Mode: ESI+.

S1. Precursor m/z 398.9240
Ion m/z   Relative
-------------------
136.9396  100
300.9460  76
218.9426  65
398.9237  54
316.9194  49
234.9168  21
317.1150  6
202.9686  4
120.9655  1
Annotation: Likely inorganic or metal-containing ion. Eluted at 0.4 min.

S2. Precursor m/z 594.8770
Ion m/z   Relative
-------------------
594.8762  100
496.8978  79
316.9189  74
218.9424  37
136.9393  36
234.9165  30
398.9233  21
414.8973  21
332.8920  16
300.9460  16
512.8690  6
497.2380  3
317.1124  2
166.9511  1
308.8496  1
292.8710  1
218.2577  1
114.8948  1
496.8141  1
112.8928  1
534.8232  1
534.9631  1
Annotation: Likely inorganic or metal-containing ion. Eluted at 0.4 min.

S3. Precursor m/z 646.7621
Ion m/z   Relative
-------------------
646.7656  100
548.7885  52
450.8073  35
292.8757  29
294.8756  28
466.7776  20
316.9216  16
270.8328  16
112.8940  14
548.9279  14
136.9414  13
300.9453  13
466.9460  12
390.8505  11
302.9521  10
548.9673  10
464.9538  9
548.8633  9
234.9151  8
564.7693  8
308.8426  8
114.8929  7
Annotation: Likely inorganic or metal-containing ion. Eluted at 0.4 min.

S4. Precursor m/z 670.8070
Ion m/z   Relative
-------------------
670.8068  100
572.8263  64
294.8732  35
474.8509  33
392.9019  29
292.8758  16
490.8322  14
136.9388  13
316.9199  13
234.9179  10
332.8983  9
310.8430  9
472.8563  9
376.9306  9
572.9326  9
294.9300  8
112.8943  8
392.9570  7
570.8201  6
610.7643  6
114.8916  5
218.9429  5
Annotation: Likely inorganic or metal-containing ion. Eluted at 0.4 min.

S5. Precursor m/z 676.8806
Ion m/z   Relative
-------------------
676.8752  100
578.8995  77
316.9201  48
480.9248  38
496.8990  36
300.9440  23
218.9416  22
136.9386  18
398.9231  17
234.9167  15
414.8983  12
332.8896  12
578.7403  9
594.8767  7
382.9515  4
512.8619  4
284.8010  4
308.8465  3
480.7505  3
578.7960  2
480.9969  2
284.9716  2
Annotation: Likely inorganic or metal-containing ion. Eluted at 0.4 min.

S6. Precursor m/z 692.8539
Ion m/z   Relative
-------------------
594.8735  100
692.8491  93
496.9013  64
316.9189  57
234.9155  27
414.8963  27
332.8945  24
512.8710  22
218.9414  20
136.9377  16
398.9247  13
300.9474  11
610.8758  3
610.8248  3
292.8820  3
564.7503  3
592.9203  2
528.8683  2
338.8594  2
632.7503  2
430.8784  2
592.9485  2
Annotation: Likely inorganic or metal-containing ion. Eluted at 0.4 min.

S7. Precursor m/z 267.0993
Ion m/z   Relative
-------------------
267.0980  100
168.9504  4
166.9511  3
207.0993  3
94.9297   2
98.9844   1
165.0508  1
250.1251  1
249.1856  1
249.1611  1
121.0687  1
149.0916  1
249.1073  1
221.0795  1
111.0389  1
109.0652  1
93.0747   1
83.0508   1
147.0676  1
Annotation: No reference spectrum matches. No formula scored well. Fragments with one fitting formula: 149.0916 C5H13N2O3+, 109.0652 C7H9O+. Eluted at 0.5 min.

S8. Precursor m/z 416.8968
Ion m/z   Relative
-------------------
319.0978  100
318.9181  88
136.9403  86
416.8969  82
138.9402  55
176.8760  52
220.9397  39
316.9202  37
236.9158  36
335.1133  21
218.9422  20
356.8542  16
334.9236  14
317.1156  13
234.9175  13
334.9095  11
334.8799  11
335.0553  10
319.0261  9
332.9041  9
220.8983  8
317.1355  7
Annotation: Likely inorganic or metal-containing ion. Eluted at 0.5 min.

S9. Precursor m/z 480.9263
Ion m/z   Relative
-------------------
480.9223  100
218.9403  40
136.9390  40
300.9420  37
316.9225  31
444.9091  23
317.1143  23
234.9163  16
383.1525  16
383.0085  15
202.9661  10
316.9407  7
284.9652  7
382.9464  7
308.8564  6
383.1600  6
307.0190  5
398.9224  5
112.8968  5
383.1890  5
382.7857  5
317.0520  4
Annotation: Likely inorganic or metal-containing ion. Eluted at 0.5 min.

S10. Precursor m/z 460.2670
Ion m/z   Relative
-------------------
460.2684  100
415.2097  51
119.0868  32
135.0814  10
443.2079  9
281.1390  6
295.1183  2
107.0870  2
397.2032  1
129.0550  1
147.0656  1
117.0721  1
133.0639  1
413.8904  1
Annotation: Tentative composition C26H38NO6+. Eluted at 0.6 min.
Peak formulas, by exact mass: m/z 460.2684 C26H38NO6+ (precursor); m/z 415.2097 C24H31O6+ loss of C2H7N; m/z 281.1390 C15H21O5+; m/z 135.0814 C9H11O+

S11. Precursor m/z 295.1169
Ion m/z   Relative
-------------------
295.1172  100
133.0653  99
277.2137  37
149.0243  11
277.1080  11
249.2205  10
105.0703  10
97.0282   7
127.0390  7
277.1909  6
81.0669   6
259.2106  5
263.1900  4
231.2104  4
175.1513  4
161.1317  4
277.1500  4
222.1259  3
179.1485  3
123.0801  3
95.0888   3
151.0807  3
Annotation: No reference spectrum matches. No formula scored well. Neutral losses: H2O to 277.1080, C6H10O5 to 133.0653. Fragments with one fitting formula: 105.0703 C8H9+. Eluted at 0.7 min.

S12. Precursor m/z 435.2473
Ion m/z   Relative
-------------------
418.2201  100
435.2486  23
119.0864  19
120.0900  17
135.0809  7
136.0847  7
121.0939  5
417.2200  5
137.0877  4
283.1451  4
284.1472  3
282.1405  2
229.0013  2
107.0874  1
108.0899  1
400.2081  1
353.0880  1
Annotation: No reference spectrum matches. No formula scored well. Neutral losses: NH3 to 418.2201. Fragments with one fitting formula: 135.0809 C9H11O+, 119.0864 C9H11+. Eluted at 0.7 min.

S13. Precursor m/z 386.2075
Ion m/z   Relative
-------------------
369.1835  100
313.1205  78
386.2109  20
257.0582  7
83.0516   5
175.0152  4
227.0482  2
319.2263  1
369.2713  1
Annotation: Tentative composition C19H33NO5P+. Eluted at 0.8 min.
Peak formulas, by exact mass: m/z 386.2109 C19H33NO5P+ (precursor); m/z 369.1835 C19H30O5P+ loss of NH3; m/z 313.1205 C15H22O5P+ loss of C4H11N; m/z 257.0582 C11H14O5P+

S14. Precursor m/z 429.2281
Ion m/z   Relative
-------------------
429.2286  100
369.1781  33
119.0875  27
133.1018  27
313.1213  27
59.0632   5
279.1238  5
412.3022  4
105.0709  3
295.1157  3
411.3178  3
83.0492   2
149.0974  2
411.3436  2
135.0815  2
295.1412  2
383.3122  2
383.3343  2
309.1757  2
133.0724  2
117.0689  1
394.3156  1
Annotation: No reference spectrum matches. No formula scored well. Fragments with one fitting formula: 135.0815 C9H11O+, 133.1018 C10H13+, 105.0709 C8H9+. Eluted at 0.8 min.

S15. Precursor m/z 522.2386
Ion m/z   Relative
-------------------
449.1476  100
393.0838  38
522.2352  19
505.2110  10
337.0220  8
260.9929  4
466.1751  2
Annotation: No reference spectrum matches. Formula candidates: C23H40NO10S+ (score 0.14, explains 100%). Eluted at 0.9 min.

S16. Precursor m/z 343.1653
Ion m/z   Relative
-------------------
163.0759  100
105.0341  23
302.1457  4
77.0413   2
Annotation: Ion C19H23N2O4+, likely [M+H]+ of C19H22N2O4; structure open. Eluted at 0.9 min.
Peak formulas, by exact mass: m/z 163.0759 C10H11O2+; m/z 105.0341 C7H5O+

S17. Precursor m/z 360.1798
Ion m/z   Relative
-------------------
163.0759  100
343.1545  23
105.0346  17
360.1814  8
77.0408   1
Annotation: [M+NH4]+ of C20H22O5; a weak lead is Di(propylene glycol) dibenzoate, CC(COCC(C)OC(=O)c1ccccc1)OC(=O)c1ccccc1 or something close to it. Eluted at 0.9 min.
Peak formulas, by exact mass: m/z 360.1814 C20H26NO5+ (precursor); m/z 343.1545 C20H23O5+ loss of NH3; m/z 163.0759 C10H11O2+
Possible structures for C20H22O5 [M+NH4]+ (probability): Di(propylene glycol) dibenzoate, CC(COCC(C)OC(=O)c1ccccc1)OC(=O)c1ccccc1, p=20%; 3-(3-benzoyloxypropoxy)propyl benzoate, O=C(OCCCOCCCOC(=O)c1ccccc1)c1ccccc1, p=8%; 2-(2-benzoyloxypropoxy)propyl benzoate, CC(COC(=O)c1ccccc1)OCC(C)OC(=O)c1ccccc1, p=4%; 2-(1-benzoyloxypropan-2-yloxy)propyl benzoate, CC(COC(=O)c1ccccc1)OC(C)COC(=O)c1ccccc1, p=3%; something else, p=65%

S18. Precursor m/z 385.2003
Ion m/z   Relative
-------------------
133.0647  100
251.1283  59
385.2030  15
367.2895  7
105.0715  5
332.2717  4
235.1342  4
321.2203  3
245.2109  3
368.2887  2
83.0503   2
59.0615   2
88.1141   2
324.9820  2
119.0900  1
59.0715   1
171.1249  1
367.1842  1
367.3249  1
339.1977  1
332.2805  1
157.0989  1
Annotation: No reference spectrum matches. Formula candidates: C23H29O5+ (score 0.85, explains 48%). If C23H29O5+: main product ions: 251.1283 C14H19O4+, 235.1342 C14H19O3+, 133.0647 C9H9O+. Eluted at 0.9 min.

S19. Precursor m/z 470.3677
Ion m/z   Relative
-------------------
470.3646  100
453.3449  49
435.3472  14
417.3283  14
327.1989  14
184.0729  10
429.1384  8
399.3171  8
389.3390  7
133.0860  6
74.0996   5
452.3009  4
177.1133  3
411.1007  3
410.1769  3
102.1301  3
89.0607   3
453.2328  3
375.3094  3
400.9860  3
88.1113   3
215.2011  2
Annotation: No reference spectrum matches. No formula scored well. Fragments with one fitting formula: 89.0607 C4H9O2+, 88.1113 C5H14N+. Eluted at 0.9 min.

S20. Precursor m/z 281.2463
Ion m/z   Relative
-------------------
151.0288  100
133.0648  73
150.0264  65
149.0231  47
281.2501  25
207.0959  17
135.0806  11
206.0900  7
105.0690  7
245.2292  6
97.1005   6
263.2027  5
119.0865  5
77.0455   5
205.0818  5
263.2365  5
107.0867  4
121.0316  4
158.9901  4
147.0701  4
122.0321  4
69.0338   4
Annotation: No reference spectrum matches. No formula scored well. Fragments with one fitting formula: 97.1005 C7H13+. Eluted at 1.0 min.

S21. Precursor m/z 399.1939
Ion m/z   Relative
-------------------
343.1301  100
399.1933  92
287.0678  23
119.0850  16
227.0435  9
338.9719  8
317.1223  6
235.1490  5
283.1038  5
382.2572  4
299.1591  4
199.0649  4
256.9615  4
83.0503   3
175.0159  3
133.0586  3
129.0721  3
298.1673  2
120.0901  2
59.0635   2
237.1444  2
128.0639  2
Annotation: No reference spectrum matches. No formula scored well. Neutral losses: C4H8 to 343.1301. Fragments with one fitting formula: 119.0850 C9H11+. Eluted at 1.0 min.

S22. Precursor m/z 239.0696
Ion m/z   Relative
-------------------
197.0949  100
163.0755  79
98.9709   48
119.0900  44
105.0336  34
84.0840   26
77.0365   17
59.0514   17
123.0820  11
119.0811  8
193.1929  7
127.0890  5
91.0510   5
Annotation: Tentative composition C15H11O3+. This spectrum alone may not be enough to confirm it. Eluted at 1.0 min.

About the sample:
Study design: Lipidomics of HuH-7_Lok liver cells with stable overexpression of NAFLD-associated genes (TM6SF2 wild type and E167K variant) or antisense knockdown, grown in delipidated serum medium and loaded with oleic acid. The design compares variant and wild-type overexpression with vector controls, and knockdown with scrambled controls.
Sample metadata: run type: pooled QC; method: positive mode QTOF
Project: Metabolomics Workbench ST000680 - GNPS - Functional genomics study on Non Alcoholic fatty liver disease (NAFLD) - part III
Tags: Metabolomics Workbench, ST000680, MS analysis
